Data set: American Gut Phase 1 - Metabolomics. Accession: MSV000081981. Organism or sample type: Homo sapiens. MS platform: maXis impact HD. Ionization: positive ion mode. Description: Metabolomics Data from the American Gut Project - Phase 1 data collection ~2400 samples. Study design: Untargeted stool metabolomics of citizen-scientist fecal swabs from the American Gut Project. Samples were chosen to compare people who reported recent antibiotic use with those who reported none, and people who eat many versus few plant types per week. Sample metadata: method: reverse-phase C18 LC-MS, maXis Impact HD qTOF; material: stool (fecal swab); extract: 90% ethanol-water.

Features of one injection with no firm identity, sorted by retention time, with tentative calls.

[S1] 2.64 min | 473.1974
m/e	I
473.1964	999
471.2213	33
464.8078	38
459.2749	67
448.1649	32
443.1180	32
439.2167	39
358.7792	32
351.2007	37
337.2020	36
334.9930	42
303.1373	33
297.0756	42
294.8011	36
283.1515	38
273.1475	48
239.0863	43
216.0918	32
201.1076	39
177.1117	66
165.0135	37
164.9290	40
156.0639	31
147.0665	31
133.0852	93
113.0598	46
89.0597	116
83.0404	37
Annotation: By mass alone: 89.0597 C4H9O2+. Formula: undetermined. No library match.

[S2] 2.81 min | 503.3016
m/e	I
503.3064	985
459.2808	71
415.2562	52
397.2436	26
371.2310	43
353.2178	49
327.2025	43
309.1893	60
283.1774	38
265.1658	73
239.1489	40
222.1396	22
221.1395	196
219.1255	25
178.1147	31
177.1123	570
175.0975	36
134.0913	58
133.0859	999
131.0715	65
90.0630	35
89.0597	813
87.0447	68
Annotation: By mass alone: 89.0597 C4H9O2+, 87.0447 C4H7O2+. Formula: undetermined. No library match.

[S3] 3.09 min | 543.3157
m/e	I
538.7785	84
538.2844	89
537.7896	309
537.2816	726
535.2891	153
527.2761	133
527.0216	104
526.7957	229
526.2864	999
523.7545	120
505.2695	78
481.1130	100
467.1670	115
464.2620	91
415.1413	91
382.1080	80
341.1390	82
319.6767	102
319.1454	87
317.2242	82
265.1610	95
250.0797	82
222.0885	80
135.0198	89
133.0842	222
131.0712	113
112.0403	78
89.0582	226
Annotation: By mass alone: 131.0712 C6H11O3+, 112.0403 C5H6NO2+. Formula: undetermined. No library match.

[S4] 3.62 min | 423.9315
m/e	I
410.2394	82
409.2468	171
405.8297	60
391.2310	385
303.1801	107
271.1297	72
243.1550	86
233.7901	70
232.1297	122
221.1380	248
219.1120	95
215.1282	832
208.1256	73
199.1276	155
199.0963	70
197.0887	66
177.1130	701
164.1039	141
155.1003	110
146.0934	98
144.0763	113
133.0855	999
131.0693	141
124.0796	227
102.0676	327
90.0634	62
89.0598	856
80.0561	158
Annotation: By mass alone: 144.0763 C5H10N3O2+, 89.0598 C4H9O2+. Formula: undetermined. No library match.

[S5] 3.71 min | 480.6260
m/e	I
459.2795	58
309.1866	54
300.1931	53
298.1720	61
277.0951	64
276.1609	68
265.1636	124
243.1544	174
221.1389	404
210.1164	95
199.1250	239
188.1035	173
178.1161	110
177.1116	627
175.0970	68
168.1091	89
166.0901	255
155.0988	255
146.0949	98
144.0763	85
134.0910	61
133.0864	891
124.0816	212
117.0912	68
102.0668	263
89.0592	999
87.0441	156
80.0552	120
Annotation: By mass alone: 144.0763 C5H10N3O2+, 89.0592 C4H9O2+, 87.0441 C4H7O2+. Formula: undetermined. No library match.

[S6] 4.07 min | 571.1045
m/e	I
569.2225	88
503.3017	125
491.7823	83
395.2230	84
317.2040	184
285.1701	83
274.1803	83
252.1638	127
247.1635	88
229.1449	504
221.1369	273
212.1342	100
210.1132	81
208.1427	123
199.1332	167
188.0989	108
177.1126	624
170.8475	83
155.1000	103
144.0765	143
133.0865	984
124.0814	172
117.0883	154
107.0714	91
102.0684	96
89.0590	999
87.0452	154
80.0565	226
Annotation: By mass alone: 144.0765 C5H10N3O2+, 89.0590 C4H9O2+. Formula: undetermined. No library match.

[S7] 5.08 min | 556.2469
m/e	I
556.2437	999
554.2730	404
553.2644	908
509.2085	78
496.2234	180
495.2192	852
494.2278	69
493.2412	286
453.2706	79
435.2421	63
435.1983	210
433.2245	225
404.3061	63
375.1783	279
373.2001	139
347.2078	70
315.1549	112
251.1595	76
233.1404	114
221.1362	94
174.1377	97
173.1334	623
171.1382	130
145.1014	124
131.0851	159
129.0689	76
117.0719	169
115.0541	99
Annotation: By mass alone: 173.1334 C13H17+, 145.1014 C11H13+, 131.0851 C10H11+, 115.0541 C9H7+. Formula: undetermined. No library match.

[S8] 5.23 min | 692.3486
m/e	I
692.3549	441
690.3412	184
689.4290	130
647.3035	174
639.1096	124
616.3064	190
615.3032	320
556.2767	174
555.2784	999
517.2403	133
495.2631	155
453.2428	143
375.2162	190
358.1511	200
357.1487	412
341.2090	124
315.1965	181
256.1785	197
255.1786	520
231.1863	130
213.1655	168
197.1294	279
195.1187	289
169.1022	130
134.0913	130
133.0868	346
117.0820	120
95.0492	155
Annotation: Tentative composition C32H54NO15+. This ion alone may not settle the call.
